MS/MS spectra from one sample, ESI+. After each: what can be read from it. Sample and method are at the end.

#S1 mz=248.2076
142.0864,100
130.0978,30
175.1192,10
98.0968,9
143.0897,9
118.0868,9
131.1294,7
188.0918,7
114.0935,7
Small ions: 131.1294 C5H15N4+, 130.0978 C5H12N3O+. No confident formula. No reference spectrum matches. It comes off at 0.2 min.

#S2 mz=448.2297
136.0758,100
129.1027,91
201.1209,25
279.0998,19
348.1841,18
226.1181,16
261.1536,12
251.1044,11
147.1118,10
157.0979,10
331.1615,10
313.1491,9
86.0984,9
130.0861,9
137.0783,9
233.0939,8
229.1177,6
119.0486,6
Small ions: 157.0979 C7H13N2O2+, 136.0758 C8H10NO+, 130.0861 C6H12NO2+, 129.1027 C6H13N2O+. No confident formula. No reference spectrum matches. It comes off at 3.1 min.

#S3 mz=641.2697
283.0187,100 [C6H13NaO9P+]
359.2573,21
641.2695,20 [C29H47NaO12P+ precursor]
284.0209,6
Tentatively the lipid LPI 20:5 (C29H47O12P, [M+Na]+). It comes off at 6.2 min.

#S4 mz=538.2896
479.2161,100 [C23H37NaO7P+ (loss of C3H9N)]
104.1072,40 [C5H14NO+]
146.9824,24 [C2H5NaO4P+]
480.2219,17
538.2861,14 [C26H46NNaO7P+ precursor]
123.0565,11
333.2428,9 [C21H33O3+]
184.0736,7
481.2230,7
119.0870,6
135.0792,5 [C7H12NaO+]
105.1109,5
Probably LPC 18:4, C26H46NO7P, as [M+Na]+. It comes off at 6.3 min.

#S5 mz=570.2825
184.0733,100
385.2732,71
386.2761,30
173.0213,20 [C3H10O6P+]
98.9846,13 [H4O4P+]
88.0394,13 [C3H6NO2+]
145.1007,12 [C11H13+]
147.1169,10 [C11H15+]
133.1012,9 [C10H13+]
131.0874,9
155.0107,8 [C3H8O5P+]
107.0876,8
173.1342,8
106.0495,7 [C3H8NO3+]
167.9777,7
119.0861,6 [C9H11+]
117.0689,6
503.1831,6
Probably LPS 22:6, C28H44NO9P, as [M+H]+. It comes off at 6.7 min.

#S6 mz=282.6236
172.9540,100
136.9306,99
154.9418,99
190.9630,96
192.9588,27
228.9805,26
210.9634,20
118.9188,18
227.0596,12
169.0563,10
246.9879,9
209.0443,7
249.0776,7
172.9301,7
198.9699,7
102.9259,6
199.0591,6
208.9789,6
Likely inorganic or metal-containing ion. It comes off at 6.7 min.

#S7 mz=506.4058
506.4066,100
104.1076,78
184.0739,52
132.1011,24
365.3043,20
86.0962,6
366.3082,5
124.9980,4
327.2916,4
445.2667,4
Small ions: 104.1076 C5H14NO+, 86.0962 C5H12N+. No confident formula. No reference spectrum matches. It comes off at 7.2 min.

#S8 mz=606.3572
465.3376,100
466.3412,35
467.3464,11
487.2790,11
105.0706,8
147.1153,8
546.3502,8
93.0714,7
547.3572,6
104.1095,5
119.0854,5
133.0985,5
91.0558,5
Precursor loses C2H8NO4P to 465.3376. Small ions: 105.0706 C8H9+. No confident formula. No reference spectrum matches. It comes off at 7.7 min.

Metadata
Source given for the study: food metagenome
Instrument: maXis
Material: food and beverage
Method: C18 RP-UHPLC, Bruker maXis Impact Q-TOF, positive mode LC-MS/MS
Extract: ethanol
Title: Global Foodomics dataset 3500
MassIVE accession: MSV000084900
